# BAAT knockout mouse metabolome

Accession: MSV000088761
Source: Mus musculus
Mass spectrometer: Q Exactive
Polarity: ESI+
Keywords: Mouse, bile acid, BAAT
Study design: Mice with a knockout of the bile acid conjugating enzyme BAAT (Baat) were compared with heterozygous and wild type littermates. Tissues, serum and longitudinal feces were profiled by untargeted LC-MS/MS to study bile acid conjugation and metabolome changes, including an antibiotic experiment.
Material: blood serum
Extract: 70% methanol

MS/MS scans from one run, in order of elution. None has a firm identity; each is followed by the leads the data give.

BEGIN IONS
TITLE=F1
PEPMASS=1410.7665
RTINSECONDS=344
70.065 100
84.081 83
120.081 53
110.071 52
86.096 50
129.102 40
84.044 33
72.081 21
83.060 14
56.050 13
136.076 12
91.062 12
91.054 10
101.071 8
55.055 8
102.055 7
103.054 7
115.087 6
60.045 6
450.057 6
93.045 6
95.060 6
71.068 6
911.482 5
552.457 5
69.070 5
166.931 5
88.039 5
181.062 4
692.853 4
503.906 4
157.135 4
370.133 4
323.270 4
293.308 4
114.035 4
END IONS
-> Small ions: 136.076 C8H10NO+, 129.102 C6H13N2O+, 120.081 C8H10N+, 115.087 C5H11N2O+, 110.071 C5H8N3+, 103.054 C8H7+, 102.055 C4H8NO2+, 101.071 C4H9N2O+, 95.060 C5H7N2+, 93.045 C5H5N2+, 91.054 C7H7+, 86.096 C5H12N+, 84.081 C5H10N+, 84.044 C4H6NO+, 83.060 C4H7N2+, 72.081 C4H10N+, 70.065 C4H8N+, 60.045 C2H6NO+, 56.050 C3H6N+, 55.055 C4H7+. Possible markers: 120.081 (phenylalanine immonium), 110.071 (histidine immonium), 86.096 (leucine or isoleucine immonium).

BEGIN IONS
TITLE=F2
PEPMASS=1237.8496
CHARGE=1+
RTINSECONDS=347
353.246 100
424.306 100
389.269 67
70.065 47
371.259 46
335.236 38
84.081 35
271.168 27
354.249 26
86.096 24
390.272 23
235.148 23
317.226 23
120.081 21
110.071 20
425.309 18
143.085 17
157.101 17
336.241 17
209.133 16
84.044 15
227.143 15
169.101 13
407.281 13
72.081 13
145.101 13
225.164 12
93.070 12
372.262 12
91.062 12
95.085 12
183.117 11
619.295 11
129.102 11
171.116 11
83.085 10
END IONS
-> Small ions: 171.116 C13H15+, 169.101 C13H13+, 157.101 C12H13+, 145.101 C11H13+, 143.085 C11H11+, 129.102 C6H13N2O+, 120.081 C8H10N+, 110.071 C5H8N3+, 95.085 C7H11+, 93.070 C7H9+, 86.096 C5H12N+, 84.081 C5H10N+, 84.044 C4H6NO+, 83.085 C6H11+, 72.081 C4H10N+, 70.065 C4H8N+. Possible markers: 120.081 (phenylalanine immonium), 110.071 (histidine immonium), 86.096 (leucine or isoleucine immonium).

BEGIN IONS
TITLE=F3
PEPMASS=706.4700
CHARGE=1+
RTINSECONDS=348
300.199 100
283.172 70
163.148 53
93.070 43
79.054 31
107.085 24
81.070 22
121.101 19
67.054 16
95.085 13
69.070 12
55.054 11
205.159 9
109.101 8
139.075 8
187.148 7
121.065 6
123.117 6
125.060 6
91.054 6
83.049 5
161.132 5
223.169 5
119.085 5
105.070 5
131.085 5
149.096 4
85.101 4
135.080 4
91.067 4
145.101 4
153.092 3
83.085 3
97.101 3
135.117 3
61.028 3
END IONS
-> Small ions: 163.148 C12H19+, 161.132 C12H17+, 125.060 C7H9O2+, 123.117 C9H15+, 121.101 C9H13+, 121.065 C8H9O+, 109.101 C8H13+, 107.085 C8H11+, 95.085 C7H11+, 93.070 C7H9+, 91.054 C7H7+, 83.049 C5H7O+, 81.070 C6H9+, 79.054 C6H7+, 69.070 C5H9+, 67.054 C5H7+, 55.054 C4H7+. Tentative formulas, best first: C40H68NO7S+ (score 0.11, explains 100%).

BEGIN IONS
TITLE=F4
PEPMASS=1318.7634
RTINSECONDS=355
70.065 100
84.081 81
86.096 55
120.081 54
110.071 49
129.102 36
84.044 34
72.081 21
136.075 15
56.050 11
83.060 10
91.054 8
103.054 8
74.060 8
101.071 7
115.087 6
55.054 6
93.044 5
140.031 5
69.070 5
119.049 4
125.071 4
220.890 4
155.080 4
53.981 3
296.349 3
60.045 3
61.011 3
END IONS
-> Small ions: 136.075 C8H10NO+, 129.102 C6H13N2O+, 120.081 C8H10N+, 115.087 C5H11N2O+, 110.071 C5H8N3+, 103.054 C8H7+, 101.071 C4H9N2O+, 91.054 C7H7+, 86.096 C5H12N+, 84.081 C5H10N+, 84.044 C4H6NO+, 83.060 C4H7N2+, 74.060 C3H8NO+, 72.081 C4H10N+, 70.065 C4H8N+, 56.050 C3H6N+, 55.054 C4H7+. Possible markers: 120.081 (phenylalanine immonium), 110.071 (histidine immonium), 86.096 (leucine or isoleucine immonium).

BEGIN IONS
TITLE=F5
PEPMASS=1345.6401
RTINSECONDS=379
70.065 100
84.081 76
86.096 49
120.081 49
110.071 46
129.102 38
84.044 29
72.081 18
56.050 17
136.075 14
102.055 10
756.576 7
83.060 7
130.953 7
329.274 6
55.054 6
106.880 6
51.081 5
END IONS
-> Small ions: 136.075 C8H10NO+, 129.102 C6H13N2O+, 120.081 C8H10N+, 110.071 C5H8N3+, 102.055 C4H8NO2+, 86.096 C5H12N+, 84.081 C5H10N+, 84.044 C4H6NO+, 83.060 C4H7N2+, 72.081 C4H10N+, 70.065 C4H8N+, 56.050 C3H6N+, 55.054 C4H7+. Possible markers: 120.081 (phenylalanine immonium), 110.071 (histidine immonium), 86.096 (leucine or isoleucine immonium).

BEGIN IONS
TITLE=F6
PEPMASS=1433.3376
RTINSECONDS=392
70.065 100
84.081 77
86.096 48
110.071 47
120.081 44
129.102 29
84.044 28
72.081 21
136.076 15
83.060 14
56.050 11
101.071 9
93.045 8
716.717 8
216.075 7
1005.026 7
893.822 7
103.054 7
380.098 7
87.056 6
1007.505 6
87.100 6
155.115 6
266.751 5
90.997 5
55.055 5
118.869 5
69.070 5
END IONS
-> Small ions: 136.076 C8H10NO+, 129.102 C6H13N2O+, 120.081 C8H10N+, 110.071 C5H8N3+, 103.054 C8H7+, 87.056 C3H7N2O+, 86.096 C5H12N+, 84.081 C5H10N+, 84.044 C4H6NO+, 83.060 C4H7N2+, 72.081 C4H10N+, 70.065 C4H8N+, 56.050 C3H6N+, 55.055 C4H7+. Possible markers: 136.076 (tyrosine immonium), 120.081 (phenylalanine immonium), 110.071 (histidine immonium).

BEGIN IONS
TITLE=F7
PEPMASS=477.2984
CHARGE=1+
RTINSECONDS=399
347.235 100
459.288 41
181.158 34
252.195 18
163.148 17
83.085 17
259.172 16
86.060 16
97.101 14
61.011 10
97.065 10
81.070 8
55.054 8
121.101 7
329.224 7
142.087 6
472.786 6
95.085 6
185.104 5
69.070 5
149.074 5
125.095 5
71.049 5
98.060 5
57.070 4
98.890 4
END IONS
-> Mass differences fit H2O to 459.288. Small ions: 163.148 C12H19+, 121.101 C9H13+, 97.101 C7H13+, 97.065 C6H9O+, 95.085 C7H11+, 86.060 C4H8NO+, 83.085 C6H11+, 81.070 C6H9+, 69.070 C5H9+, 55.054 C4H7+. Tentative formulas, best first: C23H45N2O6S+ (score 0.38, explains 87%).

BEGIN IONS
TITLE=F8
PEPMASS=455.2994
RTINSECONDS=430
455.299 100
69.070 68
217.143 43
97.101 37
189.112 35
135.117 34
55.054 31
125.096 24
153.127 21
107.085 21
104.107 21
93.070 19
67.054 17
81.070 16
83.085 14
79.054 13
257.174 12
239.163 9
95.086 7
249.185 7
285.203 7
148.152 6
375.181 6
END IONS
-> Best ion formula, uncertain: C25H43O7+. (p = 0.82).
Fragment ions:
55.054: C4H7+
67.054: C5H7+
69.070: C5H9+
79.054: C6H7+
81.070: C6H9+
83.085: C6H11+
93.070: C7H9+
95.086: C7H11+
97.101: C7H13+
107.085: C8H11+
125.096: C8H13O+
135.117: C10H15+
153.127: C10H17O+
189.112: C9H17O4+
217.143: C11H21O4+
239.163: C14H23O3+
249.185: C16H25O2+
257.174: C14H25O4+
455.299: C25H43O7+ precursor

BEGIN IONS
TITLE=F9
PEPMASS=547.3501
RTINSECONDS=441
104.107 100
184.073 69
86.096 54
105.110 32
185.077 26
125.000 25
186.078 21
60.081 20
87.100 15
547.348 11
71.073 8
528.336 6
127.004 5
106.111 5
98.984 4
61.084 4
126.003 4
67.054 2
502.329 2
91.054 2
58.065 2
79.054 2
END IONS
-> Tentatively the lipid LPC 17:2 (C25H48NO7P, [M+CH3CN+H]+). Another ion of the same compound would help confirm this. (p = 0.55).
Fragment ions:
60.081: C3H10N+
86.096: C5H12N+
98.984: H4O4P+
104.107: C5H14NO+
125.000: C2H6O4P+
184.073: C5H15NO4P+
547.348: C27H52N2O7P+ precursor

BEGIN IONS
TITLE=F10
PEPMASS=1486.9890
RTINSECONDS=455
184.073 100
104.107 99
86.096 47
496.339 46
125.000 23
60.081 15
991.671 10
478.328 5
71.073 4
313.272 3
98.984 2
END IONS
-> Small ions: 104.107 C5H14NO+, 86.096 C5H12N+, 60.081 C3H10N+. Possible markers: 104.107 (choline).

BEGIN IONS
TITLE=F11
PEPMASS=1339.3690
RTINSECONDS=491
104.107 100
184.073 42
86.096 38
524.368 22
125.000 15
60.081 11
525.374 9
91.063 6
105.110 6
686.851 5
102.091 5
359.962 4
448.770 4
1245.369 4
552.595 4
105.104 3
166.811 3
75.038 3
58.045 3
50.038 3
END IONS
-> Small ions: 104.107 C5H14NO+, 86.096 C5H12N+, 60.081 C3H10N+. Possible markers: 104.107 (choline).
